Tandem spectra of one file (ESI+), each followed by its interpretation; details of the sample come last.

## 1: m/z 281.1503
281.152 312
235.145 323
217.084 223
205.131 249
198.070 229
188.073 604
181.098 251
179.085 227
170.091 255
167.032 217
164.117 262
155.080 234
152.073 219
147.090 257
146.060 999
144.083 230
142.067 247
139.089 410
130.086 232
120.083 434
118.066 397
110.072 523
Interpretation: Ion formula probably C14H21N2O4+. Another ion of the same compound would help confirm this. tR 177 s.

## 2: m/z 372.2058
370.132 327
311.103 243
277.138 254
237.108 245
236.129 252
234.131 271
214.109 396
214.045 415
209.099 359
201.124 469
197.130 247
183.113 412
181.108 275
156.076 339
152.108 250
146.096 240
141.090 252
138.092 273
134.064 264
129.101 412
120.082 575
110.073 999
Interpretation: Small ions: 146.096 C10H12N+, 138.092 C8H12NO+. tR 183 s.

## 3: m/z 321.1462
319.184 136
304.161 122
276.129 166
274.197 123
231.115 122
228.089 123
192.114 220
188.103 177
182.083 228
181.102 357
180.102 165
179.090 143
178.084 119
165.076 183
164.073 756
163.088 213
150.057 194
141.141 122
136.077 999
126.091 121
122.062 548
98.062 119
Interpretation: Small ions: 136.077 C8H10NO+. Commonly read as 136.077 (tyrosine immonium), though other structures fit. tR 210 s.

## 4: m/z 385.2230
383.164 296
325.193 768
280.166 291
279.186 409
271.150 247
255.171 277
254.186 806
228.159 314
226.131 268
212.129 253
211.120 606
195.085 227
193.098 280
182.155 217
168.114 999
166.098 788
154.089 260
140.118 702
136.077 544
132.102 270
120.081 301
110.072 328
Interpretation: Ranked ion formulas (unconfirmed): C21H29N4O3+ (82% of fragment height). Small ions: 120.081 C8H10N+. Commonly read as 120.081 (phenylalanine immonium), though other structures fit. tR 213 s.

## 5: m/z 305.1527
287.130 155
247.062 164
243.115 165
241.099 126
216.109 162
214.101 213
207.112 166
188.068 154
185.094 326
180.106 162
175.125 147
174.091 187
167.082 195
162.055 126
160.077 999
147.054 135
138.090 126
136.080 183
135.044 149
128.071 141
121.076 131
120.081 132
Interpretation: Small ions: 120.081 C8H10N+. tR 215 s.

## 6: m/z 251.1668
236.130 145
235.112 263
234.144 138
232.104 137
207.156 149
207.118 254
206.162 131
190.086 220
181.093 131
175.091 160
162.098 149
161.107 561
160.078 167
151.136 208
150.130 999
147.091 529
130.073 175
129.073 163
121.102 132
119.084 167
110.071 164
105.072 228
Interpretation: Small ions: 121.102 C9H13+. tR 219 s.

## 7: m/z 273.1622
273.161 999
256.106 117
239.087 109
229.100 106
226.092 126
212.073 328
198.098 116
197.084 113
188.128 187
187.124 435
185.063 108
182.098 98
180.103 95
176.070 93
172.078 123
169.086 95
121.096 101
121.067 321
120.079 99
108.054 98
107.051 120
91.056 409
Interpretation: Mass differences fit C3H9NO2 to 182.098. Small ions: 121.096 C4H13N2O2+. tR 221 s.

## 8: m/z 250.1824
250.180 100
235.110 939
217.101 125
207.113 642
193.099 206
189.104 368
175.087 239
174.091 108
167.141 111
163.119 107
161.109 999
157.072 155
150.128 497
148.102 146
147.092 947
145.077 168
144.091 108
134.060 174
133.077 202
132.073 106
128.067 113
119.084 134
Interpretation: Small ions: 150.128 C10H16N+. tR 221 s.

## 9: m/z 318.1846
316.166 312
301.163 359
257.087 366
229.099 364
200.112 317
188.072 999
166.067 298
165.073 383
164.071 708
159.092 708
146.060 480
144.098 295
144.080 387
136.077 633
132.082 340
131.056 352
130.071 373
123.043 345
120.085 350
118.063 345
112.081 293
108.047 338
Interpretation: Small ions: 144.080 C10H10N+, 132.082 C9H10N+. tR 223 s.

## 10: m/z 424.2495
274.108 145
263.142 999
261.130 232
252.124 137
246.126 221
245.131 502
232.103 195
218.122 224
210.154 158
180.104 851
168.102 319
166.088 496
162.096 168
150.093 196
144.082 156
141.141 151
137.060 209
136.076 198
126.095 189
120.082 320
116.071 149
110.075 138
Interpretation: Small ions: 144.082 C10H10N+, 120.082 C8H10N+, 116.071 C5H10NO2+. Commonly read as 120.082 (phenylalanine immonium), though other structures fit. tR 230 s.

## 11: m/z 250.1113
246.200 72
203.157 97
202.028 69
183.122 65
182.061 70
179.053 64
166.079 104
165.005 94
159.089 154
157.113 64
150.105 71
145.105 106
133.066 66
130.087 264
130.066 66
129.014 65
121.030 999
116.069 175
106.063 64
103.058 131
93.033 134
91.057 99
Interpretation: Small ions: 130.066 C9H8N+, 116.069 C5H10NO2+. tR 245 s.

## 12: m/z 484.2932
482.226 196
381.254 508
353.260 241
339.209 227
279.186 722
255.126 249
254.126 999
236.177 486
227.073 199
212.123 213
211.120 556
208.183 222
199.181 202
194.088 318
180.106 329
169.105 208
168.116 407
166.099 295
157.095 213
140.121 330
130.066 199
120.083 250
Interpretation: Small ions: 130.066 C9H8N+. Commonly read as 130.066 (indole methylene), though other structures fit. tR 249 s.

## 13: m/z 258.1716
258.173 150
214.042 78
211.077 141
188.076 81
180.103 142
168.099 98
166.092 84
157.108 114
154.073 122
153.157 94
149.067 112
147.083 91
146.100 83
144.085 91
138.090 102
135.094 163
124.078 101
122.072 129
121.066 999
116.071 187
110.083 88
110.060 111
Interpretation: Small ions: 116.071 C5H10NO2+. tR 250 s.

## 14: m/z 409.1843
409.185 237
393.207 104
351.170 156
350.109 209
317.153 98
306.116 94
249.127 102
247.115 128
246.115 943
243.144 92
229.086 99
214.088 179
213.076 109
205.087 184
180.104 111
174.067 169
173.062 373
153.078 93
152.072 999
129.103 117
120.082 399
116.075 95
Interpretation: Ion formula probably C16H29N2O10+. This spectrum alone may not be enough to confirm it. tR 251 s.

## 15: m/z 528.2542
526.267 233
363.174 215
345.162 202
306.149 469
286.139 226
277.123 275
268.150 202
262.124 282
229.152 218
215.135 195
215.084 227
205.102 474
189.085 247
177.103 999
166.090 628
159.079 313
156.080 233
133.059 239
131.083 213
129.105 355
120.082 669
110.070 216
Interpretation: Small ions: 156.080 C11H10N+. tR 252 s.

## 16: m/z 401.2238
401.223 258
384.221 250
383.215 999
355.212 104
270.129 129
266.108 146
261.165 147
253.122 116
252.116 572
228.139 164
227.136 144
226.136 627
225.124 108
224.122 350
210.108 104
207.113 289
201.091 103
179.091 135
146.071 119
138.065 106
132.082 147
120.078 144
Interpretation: Mass differences fit H2O to 383.215. Small ions: 132.082 C9H10N+. tR 253 s.

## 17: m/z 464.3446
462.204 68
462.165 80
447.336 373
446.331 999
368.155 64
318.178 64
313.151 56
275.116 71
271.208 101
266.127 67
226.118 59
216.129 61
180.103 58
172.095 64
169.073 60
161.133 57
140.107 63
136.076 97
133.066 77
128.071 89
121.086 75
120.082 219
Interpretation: Mass differences fit H2O to 446.331. Small ions: 161.133 C12H17+, 140.107 C8H14NO+, 136.076 C8H10NO+. tR 255 s.

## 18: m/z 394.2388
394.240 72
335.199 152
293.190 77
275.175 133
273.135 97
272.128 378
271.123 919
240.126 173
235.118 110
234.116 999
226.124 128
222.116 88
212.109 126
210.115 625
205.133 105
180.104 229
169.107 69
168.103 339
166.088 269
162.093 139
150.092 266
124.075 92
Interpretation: Small ions: 168.103 C9H14NO2+, 150.092 C9H12NO+. tR 257 s.

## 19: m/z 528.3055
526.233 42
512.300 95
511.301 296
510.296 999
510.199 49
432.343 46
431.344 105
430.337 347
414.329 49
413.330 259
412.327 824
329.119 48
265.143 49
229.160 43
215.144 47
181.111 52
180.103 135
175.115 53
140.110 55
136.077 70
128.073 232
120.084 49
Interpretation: Ion formula probably C29H42N3O6+. Some main peaks are unassigned, so the spectrum may be mixed. tR 266 s.

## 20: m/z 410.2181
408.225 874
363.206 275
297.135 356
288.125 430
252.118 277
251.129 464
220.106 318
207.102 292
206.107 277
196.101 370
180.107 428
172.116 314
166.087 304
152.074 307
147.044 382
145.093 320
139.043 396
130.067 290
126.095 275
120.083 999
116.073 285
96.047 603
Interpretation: Not annotated. tR 269 s.

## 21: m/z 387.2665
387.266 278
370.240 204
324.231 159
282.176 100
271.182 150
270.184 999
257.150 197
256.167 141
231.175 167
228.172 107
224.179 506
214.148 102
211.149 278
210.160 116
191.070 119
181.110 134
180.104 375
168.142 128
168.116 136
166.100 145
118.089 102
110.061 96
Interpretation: Mass differences fit NH3 to 370.240. Small ions: 110.061 C6H8NO+. tR 275 s.

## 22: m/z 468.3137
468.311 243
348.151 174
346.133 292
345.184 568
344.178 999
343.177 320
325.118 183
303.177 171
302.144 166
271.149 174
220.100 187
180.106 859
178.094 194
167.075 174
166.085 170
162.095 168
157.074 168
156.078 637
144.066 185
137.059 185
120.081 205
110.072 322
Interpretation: Small ions: 144.066 C6H10NO3+, 120.081 C8H10N+. Commonly read as 120.081 (phenylalanine immonium), though other structures fit. tR 298 s.

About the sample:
Listed for the study as a whole: Homo sapiens, Rattus norvegicus
Instrument: maXis
Preparation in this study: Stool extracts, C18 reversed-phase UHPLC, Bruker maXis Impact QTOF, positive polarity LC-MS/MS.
Material: stool
Method: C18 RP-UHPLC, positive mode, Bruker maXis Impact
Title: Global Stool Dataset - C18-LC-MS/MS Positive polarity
Tags: Stool
